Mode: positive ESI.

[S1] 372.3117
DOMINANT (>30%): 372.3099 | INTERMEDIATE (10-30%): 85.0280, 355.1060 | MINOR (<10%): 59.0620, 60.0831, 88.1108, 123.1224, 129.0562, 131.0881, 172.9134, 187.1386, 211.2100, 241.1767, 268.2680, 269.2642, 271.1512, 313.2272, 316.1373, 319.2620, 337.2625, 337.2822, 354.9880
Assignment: Tentative composition C21H42NO4+. It comes off at 1.0 min.

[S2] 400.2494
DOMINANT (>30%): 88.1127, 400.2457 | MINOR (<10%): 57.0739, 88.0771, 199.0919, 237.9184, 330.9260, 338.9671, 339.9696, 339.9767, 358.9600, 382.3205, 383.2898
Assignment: Low-mass fragments fit 88.1127 C5H14N+. Tentative formulas, best first: C24H34NO4+, score 0.24. It comes off at 1.0 min.

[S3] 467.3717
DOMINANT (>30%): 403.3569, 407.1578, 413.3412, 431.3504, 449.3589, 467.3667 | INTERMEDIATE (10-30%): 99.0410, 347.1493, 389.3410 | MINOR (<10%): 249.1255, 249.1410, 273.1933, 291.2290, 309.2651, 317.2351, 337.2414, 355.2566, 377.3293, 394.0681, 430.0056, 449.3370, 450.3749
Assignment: Losses from the precursor: H2O to 449.3589, 2 H2O to 431.3504. Tentative formulas, best first: C28H51O5+, score 0.90. If C28H51O5+: assigned ions: 449.3589 C28H49O4+, 431.3504 C28H47O3+, 413.3412 C28H45O2+, 403.3569 C27H47O2+, 389.3410 C26H45O2+. It comes off at 1.0 min.

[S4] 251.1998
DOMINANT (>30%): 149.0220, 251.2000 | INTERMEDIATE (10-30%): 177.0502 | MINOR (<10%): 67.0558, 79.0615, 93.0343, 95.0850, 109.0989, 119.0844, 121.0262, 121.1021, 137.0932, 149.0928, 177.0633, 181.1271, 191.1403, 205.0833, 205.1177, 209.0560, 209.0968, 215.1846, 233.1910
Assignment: Tentative composition C16H27O2+. The call may need more than this one scan. Some main peaks are unassigned, so the spectrum may be mixed. It comes off at 1.1 min.

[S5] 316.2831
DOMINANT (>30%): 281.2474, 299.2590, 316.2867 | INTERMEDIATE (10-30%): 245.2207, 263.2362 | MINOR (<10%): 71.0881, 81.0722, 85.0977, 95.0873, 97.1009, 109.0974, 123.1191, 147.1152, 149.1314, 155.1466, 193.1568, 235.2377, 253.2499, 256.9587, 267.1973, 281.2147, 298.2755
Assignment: Tentative composition C18H38NO3+. A better scan would help confirm this. Estimated probability 0.81. It comes off at 1.1 min.
Possible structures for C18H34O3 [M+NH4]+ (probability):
- FA 18:1+1O, CCCCCCCCC1OC1CCCCCCCC(=O)O: 42%
- 14-(3-ethyloxiran-2-yl)tetradecanoic acid, CCC1OC1CCCCCCCCCCCCCC(=O)O: 3%
- other: 55%
Peak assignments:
- m/z 97.1009 C7H13+
- m/z 147.1152 C11H15+ (loss of C7H23NO3)
- m/z 149.1314 C11H17+ (loss of C7H21NO3)
- m/z 253.2499 C17H33O+ (loss of CH5NO2)
- m/z 263.2362 C18H31O+ (loss of 2 H2O + NH3)
- m/z 281.2474 C18H33O2+ (loss of H2O + NH3)
- m/z 299.2590 C18H35O3+ (loss of NH3)
- m/z 316.2867 C18H38NO3+ precursor

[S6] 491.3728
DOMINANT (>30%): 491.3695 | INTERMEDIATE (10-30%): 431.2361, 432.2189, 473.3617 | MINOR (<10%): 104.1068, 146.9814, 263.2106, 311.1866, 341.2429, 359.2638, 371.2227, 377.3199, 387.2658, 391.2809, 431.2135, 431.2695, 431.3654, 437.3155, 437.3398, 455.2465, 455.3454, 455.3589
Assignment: Tentative composition C30H51O5+. It comes off at 1.1 min.

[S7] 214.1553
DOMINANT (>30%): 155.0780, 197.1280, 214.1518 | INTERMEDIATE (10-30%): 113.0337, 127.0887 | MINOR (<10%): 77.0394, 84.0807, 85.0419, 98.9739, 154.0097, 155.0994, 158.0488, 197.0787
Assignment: C10H20N3O2+; most likely C10H19N3O2 as [M+H]+. No structure assigned. A better scan would help confirm this. Estimated probability 0.76. It comes off at 1.1 min.
Peak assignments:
- m/z 113.0337 C4H5N2O2+ (loss of C6H15N)
- m/z 197.1280 C10H17N2O2+ (loss of NH3)
- m/z 214.1518 C10H20N3O2+ precursor

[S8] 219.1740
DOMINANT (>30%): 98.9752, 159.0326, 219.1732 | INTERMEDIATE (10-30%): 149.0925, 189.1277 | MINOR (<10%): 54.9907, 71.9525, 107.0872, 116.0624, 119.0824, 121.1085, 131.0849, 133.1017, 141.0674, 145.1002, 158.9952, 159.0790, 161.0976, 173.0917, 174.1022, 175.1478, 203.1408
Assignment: Tentative composition C15H23O+. The call may need more than this one scan. Some main peaks are unassigned, so the spectrum may be mixed. It comes off at 1.1 min.

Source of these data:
Source: Homo sapiens
Run details: material: plasma
Data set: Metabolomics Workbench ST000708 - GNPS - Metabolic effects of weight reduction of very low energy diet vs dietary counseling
